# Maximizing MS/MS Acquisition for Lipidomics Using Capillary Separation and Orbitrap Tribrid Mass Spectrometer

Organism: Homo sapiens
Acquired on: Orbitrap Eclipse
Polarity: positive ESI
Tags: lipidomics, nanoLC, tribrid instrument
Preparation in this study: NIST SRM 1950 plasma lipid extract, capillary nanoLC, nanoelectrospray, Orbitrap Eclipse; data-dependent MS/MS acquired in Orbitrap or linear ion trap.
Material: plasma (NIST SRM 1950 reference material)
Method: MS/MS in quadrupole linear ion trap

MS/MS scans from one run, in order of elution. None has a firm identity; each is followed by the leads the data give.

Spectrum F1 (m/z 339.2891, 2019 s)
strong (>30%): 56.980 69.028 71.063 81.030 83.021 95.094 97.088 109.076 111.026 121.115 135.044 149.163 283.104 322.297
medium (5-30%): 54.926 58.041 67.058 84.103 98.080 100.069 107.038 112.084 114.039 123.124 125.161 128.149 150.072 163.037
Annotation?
No formula scored well. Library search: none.

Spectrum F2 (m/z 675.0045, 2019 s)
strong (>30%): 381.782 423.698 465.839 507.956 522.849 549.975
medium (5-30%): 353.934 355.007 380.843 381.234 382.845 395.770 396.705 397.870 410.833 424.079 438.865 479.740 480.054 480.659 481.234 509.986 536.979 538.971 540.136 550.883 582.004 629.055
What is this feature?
Reads as inorganic or metal-containing ion. Estimated probability 0.65.

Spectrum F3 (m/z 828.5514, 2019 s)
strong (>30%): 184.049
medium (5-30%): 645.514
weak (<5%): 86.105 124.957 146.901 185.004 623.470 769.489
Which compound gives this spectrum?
A weak lead: PC 38:6, C46H80NO8P, [M+Na]+. Estimated probability 0.55.

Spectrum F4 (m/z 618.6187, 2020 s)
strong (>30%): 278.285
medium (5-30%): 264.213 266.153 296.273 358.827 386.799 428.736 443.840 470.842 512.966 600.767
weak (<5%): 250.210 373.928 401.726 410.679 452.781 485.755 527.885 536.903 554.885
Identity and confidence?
Ion formula probably C41H80NO2+.

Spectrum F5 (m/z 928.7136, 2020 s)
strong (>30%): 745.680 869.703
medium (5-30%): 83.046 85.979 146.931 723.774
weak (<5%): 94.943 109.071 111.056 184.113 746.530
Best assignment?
Ion formula probably C54H100NNaO7P+. Another ion of the same compound would help confirm this.

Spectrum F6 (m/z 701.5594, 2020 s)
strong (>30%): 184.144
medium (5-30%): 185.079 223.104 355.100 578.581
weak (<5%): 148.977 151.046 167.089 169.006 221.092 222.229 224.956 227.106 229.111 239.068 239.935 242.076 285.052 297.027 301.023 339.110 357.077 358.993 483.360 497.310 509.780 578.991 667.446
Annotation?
Ion formula probably C39H78N2O6P+. This scan alone may not settle the call.

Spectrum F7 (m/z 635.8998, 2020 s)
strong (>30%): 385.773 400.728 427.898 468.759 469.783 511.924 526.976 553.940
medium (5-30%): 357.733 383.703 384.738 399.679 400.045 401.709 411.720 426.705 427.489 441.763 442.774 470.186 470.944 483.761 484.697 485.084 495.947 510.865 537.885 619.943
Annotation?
Reads as inorganic or metal-containing ion. Estimated probability 0.65.

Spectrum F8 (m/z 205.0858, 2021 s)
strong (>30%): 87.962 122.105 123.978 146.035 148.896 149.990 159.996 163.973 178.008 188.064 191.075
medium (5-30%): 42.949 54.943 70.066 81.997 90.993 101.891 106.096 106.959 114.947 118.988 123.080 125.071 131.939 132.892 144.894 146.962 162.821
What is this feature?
No formula scored well. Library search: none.
